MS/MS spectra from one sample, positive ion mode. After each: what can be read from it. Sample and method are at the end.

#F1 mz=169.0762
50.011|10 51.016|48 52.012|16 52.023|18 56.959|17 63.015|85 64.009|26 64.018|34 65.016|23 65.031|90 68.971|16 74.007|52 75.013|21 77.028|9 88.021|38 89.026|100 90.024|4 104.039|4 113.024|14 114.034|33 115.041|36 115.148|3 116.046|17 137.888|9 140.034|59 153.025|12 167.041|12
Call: Ion formula C11H9N2+; adduct and structure open. A better scan would help confirm this. Some main peaks are unassigned, so the spectrum may be mixed. RT 66 s.

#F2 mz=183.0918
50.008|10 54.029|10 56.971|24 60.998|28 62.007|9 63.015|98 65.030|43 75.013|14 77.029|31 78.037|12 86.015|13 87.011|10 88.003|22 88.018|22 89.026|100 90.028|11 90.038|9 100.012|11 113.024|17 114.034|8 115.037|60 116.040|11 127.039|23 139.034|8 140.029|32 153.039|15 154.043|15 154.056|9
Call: Tentative composition C12H11N2+. A better scan would help confirm this. Some main peaks are unassigned, so the spectrum may be mixed. RT 67 s.

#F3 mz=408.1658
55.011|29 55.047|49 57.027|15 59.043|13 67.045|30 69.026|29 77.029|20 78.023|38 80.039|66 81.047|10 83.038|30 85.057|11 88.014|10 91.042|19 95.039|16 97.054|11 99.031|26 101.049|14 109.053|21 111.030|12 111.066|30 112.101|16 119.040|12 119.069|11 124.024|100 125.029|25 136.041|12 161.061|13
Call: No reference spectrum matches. No confident formula. Fragments with one fitting formula: 119.069 C5H11O3+. RT 68 s.

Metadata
Organism: Antarctic bacteria
MS platform: Agilent QTOF
Medium: IMA
Project: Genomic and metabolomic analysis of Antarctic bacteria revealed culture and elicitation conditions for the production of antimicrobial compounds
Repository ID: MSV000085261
